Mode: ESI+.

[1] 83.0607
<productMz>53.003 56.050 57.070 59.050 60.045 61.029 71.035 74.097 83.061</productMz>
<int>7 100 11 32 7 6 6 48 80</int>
<ion>"" "C3H6N+ loss of HCN" "" "" "" "" "" "" "C4H7N2+ (precursor)"</ion>
-> [M+H]+ of C4H6N2; best candidate, uncertain: Fomepizole, Cc1cn[nH]c1. Class: Azoles. Retention 2.8 min.
Candidates for C4H6N2 [M+H]+, with the chance of each: Fomepizole, Cc1cn[nH]c1 62% | 4-methylimidazole, Cc1cnc[nH]1 6% | not listed 32%

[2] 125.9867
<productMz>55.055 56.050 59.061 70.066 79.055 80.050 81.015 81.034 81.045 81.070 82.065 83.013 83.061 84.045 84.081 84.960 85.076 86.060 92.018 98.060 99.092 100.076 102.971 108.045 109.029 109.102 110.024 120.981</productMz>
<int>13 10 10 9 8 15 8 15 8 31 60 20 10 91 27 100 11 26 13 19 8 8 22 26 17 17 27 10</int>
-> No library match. No confident formula. Retention 2.8 min.

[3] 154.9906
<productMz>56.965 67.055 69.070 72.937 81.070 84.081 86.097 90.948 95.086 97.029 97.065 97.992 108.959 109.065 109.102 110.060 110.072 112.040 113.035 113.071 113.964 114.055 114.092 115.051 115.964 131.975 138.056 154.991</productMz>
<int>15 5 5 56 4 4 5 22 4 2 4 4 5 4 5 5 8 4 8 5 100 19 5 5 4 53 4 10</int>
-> Likely inorganic or metal-containing ion. Retention 2.6 min.

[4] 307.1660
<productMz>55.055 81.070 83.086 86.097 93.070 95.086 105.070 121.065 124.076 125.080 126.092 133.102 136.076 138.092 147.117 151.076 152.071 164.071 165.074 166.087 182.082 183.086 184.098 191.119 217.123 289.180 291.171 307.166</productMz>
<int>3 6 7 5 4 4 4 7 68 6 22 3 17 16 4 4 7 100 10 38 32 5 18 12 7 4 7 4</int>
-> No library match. Formula candidates: C16H23N2O4+ (90% of fragment height). Top candidate: [M+H]+ of C16H22N2O4. Assuming C16H23N2O4+: main product ions: 217.123 C14H17O2+, 191.119 C11H15N2O+, 184.098 C9H14NO3+, 182.082 C9H12NO3+, 166.087 C9H12NO2+, 164.071 C9H10NO2+, 152.071 C8H10NO2+, 138.092 C8H12NO+, 136.076 C8H10NO+, 126.092 C7H12NO+, 124.076 C7H10NO+, 121.065 C8H9O+, 105.070 C8H9+, 93.070 C7H9+, 86.097 C5H12N+, 83.086 C6H11+, 81.070 C6H9+. Retention 2.7 min.

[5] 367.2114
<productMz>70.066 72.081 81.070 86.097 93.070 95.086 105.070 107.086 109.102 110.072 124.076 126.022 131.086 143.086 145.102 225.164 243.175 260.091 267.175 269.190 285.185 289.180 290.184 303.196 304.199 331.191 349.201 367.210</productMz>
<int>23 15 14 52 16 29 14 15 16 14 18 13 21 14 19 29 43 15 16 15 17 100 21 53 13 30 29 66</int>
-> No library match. No confident formula. Neutral losses: H2O to 349.201, 2 H2O to 331.191, CH2O2 + H2O to 303.196. Low-mass fragments fit 145.102 C11H13+, 143.086 C11H11+, 131.086 C10H11+, 124.076 C7H10NO+, 110.072 C5H8N3+, 109.102 C8H13+, 107.086 C8H11+, 105.070 C8H9+, 95.086 C7H11+, 93.070 C7H9+, 86.097 C5H12N+, 81.070 C6H9+, 72.081 C4H10N+, 70.066 C4H8N+. Possible markers: 86.097 (leucine or isoleucine immonium), 70.066 (proline immonium). Retention 2.7 min.

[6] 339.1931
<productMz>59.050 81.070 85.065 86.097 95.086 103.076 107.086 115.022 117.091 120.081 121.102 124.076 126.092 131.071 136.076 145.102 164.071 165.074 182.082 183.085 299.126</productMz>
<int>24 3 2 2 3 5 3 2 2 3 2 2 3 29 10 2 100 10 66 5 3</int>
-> Tentative composition C20H28NaO3+. This ion alone may not settle the call. Much of the strong signal is not assigned to this ion. Retention 2.9 min.

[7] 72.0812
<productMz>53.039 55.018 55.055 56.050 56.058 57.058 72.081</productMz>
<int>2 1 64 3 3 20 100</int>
<ion>"" "" "C4H7+ loss of NH3" "" "" "" "C4H10N+ (precursor)"</ion>
-> Tentative composition C4H10N+. May be an in-source fragment. Retention 2.8 min.

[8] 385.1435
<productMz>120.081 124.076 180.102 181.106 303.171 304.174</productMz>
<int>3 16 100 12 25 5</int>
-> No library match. Formula candidates: C17H25N2O6S+ (89% of fragment height). Top candidate: [M+H]+ of C17H24N2O6S. Assuming C17H25N2O6S+: peaks explained: 303.171 C17H23N2O3+, 180.102 C10H14NO2+, 124.076 C7H10NO+. Retention 2.6 min.

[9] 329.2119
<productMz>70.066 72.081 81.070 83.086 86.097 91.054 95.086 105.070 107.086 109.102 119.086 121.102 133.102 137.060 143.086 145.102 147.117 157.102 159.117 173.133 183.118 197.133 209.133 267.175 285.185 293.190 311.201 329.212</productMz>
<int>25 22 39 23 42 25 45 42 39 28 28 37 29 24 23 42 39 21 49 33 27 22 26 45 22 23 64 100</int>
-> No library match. No confident formula. Neutral losses: H2O to 311.201, 2 H2O to 293.190. Low-mass fragments fit 173.133 C13H17+, 159.117 C12H15+, 157.102 C12H13+, 147.117 C11H15+, 145.102 C11H13+, 143.086 C11H11+, 137.060 C8H9O2+, 133.102 C10H13+, 121.102 C9H13+, 119.086 C9H11+, 109.102 C8H13+, 107.086 C8H11+, 105.070 C8H9+, 95.086 C7H11+, 91.054 C7H7+, 86.097 C5H12N+, 83.086 C6H11+, 81.070 C6H9+, 72.081 C4H10N+, 70.066 C4H8N+. Possible markers: 91.054 (benzyl or tropylium), 86.097 (leucine or isoleucine immonium), 70.066 (proline immonium). Retention 2.9 min.

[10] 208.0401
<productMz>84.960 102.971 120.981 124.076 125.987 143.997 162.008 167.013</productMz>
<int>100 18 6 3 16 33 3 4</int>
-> Likely calcium adduct ion: CaC7H10N3O2+. Retention 2.7 min.

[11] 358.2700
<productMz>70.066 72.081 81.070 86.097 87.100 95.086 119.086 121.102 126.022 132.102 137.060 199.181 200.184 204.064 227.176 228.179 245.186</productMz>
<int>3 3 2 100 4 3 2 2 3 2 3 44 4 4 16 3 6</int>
<ion>"" "" "" "C5H12N+" "" "" "" "" "" "" "" "C11H23N2O+" "" "" "C12H23N2O2+" "" "C12H25N2O3+"</ion>
-> Ion C18H36N3O4+, likely [M+H]+ of C18H35N3O4; structure open. Retention 2.7 min.
Candidates for C18H35N3O4 [M+H]+, with the chance of each: Leu-leu-leu, CC(C)CC(N)C(=O)NC(CC(C)C)C(=O)NC(CC(C)C)C(=O)O 15% | Ile-Ile-Ile, CCC(C)C(N)C(=O)NC(C(=O)NC(C(=O)O)C(C)CC)C(C)CC 4% | not listed 81%

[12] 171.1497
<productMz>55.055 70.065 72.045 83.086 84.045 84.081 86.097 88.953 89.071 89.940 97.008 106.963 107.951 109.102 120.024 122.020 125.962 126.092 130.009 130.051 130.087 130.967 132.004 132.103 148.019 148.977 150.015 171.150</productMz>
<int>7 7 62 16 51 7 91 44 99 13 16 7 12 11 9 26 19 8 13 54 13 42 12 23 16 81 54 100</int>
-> Tentative composition C9H19N2O+. A better scan would help confirm this. Much of the strong signal is not assigned to this ion. Retention 2.8 min.

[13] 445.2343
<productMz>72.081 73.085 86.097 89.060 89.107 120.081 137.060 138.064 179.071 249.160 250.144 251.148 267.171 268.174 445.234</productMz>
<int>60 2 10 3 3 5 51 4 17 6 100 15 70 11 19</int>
<ion>"C4H10N+" "" "C5H12N+" "" "" "C8H10N+" "C8H9O2+" "" "C10H11O3+" "C14H21N2O2+" "C14H20NO3+" "" "C14H23N2O3+" "" "C24H33N2O6+ (precursor)"</ion>
-> [M+H]+ of C24H32N2O6; best candidate, uncertain: JBIR-94, COc1cc(CCC(=O)NCCCCNC(=O)CCc2ccc(O)c(OC)c2)ccc1O. Class: Phenols. Retention 2.8 min.
Candidates for C24H32N2O6 [M+H]+, with the chance of each: JBIR-94, COc1cc(CCC(=O)NCCCCNC(=O)CCc2ccc(O)c(OC)c2)ccc1O 70% | not listed 30%

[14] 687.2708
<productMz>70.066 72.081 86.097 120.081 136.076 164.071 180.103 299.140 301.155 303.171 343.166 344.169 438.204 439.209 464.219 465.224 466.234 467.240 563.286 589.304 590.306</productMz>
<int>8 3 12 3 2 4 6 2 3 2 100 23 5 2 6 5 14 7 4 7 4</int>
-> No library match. Formula candidates: C33H43N4O10S+ (96% of fragment height). Low-mass fragments fit 86.097 C5H12N+, 70.066 C4H8N+. Retention 2.7 min.

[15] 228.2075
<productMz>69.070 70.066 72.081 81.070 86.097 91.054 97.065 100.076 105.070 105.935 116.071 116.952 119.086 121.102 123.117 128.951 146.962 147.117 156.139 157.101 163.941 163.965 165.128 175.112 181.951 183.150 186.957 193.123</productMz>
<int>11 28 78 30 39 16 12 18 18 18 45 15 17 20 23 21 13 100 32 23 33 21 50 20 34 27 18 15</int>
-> Tentative composition C12H26N3O+. This spectrum alone may not be enough to confirm it. Retention 2.9 min.

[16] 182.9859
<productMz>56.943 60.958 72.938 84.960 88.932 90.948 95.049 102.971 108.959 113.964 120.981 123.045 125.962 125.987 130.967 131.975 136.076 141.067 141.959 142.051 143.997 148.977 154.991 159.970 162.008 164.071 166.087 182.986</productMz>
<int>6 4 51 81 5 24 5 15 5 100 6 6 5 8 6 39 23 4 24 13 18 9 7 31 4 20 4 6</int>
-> Likely inorganic or metal-containing ion. Retention 2.7 min.

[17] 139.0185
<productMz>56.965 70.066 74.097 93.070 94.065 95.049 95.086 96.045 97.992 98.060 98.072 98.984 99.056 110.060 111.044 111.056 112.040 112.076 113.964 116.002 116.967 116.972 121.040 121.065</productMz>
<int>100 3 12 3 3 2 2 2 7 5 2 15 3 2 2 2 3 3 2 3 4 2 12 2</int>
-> Likely inorganic or metal-containing ion. A better scan would help confirm this. Retention 2.8 min.

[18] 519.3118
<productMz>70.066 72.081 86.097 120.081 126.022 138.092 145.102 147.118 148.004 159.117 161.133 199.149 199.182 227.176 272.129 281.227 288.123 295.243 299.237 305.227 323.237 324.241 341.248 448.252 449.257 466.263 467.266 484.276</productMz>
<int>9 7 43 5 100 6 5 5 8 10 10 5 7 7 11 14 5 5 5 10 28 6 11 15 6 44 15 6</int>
<ion>"C4H8N+" "C4H10N+" "C5H12N+" "C8H10N+" "C2H8NO3S+" "C8H12NO+" "C11H13+" "C11H15+" "" "C12H15+" "C12H17+" "C15H19+" "C11H23N2O+" "C12H23N2O2+" "C16H18NO3+" "C21H29+" "" "C22H31+" "" "" "" "" "C23H33O2+" "C25H38NO4S+ loss of H9NO3" "" "C25H40NO5S+ loss of 2 H2O + NH3" "" "C25H42NO6S+ loss of H2O + NH3"</ion>
-> Tentative composition C25H47N2O7S+. Retention 2.8 min.
Candidates for C25H43NO7S [M+NH4]+, with the chance of each: CC(CC(=O)NCCS(=O)(=O)O)C1CCC2C3C(O)C(O)C4CC(O)CCC4(C)C3CCC12C (in silico) 11% | not listed 89%

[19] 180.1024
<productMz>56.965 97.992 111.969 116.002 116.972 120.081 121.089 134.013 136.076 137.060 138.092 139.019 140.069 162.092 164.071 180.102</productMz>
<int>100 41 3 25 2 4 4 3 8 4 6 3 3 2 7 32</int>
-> Tentative composition C10H14NO2+. Much of the strong signal is not assigned to this ion. Retention 2.7 min.

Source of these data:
Species: Mus musculus
Instrument: Q-Exactive
Material: feces
Project: assorted dataset
